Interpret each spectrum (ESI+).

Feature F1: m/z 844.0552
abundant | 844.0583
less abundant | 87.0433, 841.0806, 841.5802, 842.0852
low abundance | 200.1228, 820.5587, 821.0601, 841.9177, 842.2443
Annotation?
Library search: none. No formula scored well. Low-mass fragments fit 87.0433 C4H7O2+. Retention time: 9.2 min.

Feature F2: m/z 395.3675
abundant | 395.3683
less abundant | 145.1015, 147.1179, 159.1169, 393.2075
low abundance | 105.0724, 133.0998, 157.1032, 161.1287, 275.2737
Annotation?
Tentative composition C29H47+. A better scan would help confirm this. Retention time: 9.3 min.

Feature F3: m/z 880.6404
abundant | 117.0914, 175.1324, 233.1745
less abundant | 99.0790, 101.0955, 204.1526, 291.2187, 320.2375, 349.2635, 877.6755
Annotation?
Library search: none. No formula scored well. Low-mass fragments fit 117.0914 C6H13O2+. Retention time: 9.3 min.

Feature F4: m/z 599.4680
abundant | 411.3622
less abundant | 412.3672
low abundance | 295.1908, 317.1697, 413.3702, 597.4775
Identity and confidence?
Tentative composition C38H63O5+. A better scan would help confirm this. Retention time: 9.1 min.
Peak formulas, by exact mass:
  411.3622 C29H47O+

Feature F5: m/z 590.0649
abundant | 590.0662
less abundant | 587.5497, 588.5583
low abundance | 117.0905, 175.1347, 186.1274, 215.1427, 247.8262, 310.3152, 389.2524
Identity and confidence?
Likely inorganic or metal-containing ion. Retention time: 9.1 min.

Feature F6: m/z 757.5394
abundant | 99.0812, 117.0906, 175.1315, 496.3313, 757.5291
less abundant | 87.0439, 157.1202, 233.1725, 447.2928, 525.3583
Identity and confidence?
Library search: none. No formula scored well. Low-mass fragments fit 99.0812 C6H11O+, 87.0439 C4H7O2+. Retention time: 9.2 min.

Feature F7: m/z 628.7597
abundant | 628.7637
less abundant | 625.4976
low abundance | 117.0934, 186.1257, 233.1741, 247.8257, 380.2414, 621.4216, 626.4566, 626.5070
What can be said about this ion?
Likely inorganic or metal-containing ion. A better scan would help confirm this. Retention time: 9.5 min.

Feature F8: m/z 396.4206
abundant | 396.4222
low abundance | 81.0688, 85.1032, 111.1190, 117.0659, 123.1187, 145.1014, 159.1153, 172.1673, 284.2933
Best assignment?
Tentative composition C26H54NO+. A better scan would help confirm this. Retention time: 9.4 min.

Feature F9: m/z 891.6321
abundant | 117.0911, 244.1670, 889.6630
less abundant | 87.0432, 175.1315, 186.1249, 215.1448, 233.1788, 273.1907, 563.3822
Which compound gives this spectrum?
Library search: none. No formula scored well. Low-mass fragments fit 117.0911 C6H13O2+, 87.0432 C4H7O2+. Retention time: 9.3 min.

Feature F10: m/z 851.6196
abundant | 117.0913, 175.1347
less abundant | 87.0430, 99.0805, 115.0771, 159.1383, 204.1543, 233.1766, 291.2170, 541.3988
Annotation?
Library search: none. No formula scored well. Low-mass fragments fit 159.1383 C9H19O2+, 117.0913 C6H13O2+, 99.0805 C6H11O+. Retention time: 9.1 min.

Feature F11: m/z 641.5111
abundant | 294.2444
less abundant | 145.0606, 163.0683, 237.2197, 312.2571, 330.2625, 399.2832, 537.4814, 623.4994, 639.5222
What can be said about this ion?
Likely formula C36H68N2O7 ([M+H]+, ion C36H69N2O7+). Retention time: 9.2 min.

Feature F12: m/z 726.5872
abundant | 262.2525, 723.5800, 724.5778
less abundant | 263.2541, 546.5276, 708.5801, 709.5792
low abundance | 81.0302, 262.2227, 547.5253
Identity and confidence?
Ion formula C42H80NO8+; adduct and structure open. A better scan would help confirm this. Retention time: 9.3 min.

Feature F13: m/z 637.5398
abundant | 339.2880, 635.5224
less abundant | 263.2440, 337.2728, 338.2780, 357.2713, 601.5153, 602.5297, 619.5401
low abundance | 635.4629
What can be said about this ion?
Tentative composition C39H73O6+. Retention time: 9.5 min.

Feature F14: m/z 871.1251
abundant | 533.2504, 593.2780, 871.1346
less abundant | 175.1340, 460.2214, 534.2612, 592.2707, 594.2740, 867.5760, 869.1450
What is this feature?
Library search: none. No formula scored well. Retention time: 9.1 min.

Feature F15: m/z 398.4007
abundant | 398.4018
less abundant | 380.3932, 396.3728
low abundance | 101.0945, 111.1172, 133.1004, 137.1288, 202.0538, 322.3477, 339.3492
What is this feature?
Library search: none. No formula scored well. Low-mass fragments fit 133.1004 C10H13+, 111.1172 C8H15+. Retention time: 9.2 min.

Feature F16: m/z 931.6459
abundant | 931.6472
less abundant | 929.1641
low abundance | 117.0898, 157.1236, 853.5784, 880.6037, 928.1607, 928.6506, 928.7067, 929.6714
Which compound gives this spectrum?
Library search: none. No formula scored well. Retention time: 9.5 min.

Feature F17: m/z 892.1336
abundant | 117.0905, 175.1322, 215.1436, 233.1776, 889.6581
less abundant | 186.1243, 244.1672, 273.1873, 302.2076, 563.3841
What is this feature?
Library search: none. No formula scored well. Retention time: 9.3 min.

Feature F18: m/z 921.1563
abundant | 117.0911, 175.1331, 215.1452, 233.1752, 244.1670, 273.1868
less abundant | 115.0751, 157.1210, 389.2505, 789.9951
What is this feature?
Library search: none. No formula scored well. Low-mass fragments fit 117.0911 C6H13O2+. Retention time: 9.5 min.

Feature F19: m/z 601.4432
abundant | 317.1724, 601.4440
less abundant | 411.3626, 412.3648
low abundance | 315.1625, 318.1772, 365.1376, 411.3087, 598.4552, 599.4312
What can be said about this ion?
Tentative composition C37H61O6+. A better scan would help confirm this. Retention time: 9.2 min.

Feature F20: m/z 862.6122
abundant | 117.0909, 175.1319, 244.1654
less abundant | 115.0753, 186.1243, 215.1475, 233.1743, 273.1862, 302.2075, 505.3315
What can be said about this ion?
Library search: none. No formula scored well. Retention time: 9.1 min.

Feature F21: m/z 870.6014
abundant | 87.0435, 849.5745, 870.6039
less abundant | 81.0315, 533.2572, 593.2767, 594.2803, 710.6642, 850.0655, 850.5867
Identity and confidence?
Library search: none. No formula scored well. Low-mass fragments fit 87.0435 C4H7O2+. Retention time: 9.3 min.

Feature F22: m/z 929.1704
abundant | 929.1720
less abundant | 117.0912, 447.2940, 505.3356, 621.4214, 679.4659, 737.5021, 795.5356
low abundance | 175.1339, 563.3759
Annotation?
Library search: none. No formula scored well. Low-mass fragments fit 117.0912 C6H13O2+. Retention time: 9.6 min.

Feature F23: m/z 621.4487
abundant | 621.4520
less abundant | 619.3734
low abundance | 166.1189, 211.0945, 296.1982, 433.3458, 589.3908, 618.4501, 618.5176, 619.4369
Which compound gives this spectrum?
Tentative composition C38H62NaO5+. This ion alone may not settle the call. Retention time: 9.2 min.

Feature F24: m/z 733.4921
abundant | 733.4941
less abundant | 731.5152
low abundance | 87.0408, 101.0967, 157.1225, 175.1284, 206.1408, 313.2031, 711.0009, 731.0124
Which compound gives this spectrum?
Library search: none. No formula scored well. Low-mass fragments fit 157.1225 C9H17O2+, 101.0967 C6H13O+. Retention time: 9.1 min.

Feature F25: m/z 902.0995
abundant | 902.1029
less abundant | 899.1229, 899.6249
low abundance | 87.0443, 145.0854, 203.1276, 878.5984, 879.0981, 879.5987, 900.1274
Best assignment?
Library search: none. No formula scored well. Low-mass fragments fit 87.0443 C4H7O2+. Retention time: 9.5 min.

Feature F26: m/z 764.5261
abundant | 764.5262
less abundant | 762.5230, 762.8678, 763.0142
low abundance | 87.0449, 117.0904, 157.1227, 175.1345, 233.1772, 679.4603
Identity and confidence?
Tentative composition C43H75NO8P+. A better scan would help confirm this. Retention time: 9.2 min.

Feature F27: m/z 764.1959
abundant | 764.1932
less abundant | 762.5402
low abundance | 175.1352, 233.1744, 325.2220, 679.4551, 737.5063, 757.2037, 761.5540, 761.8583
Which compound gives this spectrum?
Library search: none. No formula scored well. Retention time: 9.2 min.

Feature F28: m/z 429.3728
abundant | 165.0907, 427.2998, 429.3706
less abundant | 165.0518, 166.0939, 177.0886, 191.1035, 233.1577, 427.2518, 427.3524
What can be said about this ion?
Tentative composition C29H49O2+. Retention time: 9.2 min.

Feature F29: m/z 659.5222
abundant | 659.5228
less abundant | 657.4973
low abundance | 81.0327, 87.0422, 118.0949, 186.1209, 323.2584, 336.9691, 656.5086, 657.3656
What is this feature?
Tentative composition C39H72NaO6+. This ion alone may not settle the call. Retention time: 9.5 min.

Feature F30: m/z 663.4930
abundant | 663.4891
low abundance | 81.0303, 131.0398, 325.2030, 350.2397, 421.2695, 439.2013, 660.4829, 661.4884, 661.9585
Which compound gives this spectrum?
Tentative composition C36H68N2NaO7+. A better scan would help confirm this. Retention time: 9.2 min.

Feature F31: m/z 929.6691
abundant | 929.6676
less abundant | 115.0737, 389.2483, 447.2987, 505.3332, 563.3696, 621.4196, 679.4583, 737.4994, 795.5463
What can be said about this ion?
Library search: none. No formula scored well. Retention time: 9.5 min.

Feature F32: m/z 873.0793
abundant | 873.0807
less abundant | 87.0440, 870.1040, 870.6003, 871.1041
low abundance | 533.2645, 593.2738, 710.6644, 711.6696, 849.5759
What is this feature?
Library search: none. No formula scored well. Low-mass fragments fit 87.0440 C4H7O2+. Retention time: 9.3 min.

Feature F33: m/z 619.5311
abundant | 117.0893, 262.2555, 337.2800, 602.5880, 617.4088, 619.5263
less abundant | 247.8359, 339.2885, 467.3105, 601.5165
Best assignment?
Tentative composition C39H71O5+. Retention time: 9.5 min.

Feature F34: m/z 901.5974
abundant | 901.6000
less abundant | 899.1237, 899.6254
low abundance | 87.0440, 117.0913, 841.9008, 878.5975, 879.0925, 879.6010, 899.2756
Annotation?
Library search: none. No formula scored well. Low-mass fragments fit 117.0913 C6H13O2+, 87.0440 C4H7O2+. Retention time: 9.5 min.

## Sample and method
Source: Homo sapiens
MS platform: maXis
Preparation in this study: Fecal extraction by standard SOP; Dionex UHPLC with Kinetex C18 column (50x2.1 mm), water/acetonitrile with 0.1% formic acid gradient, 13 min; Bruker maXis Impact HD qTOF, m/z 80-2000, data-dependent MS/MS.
Material: feces
Project: Danone fermentation study
MassIVE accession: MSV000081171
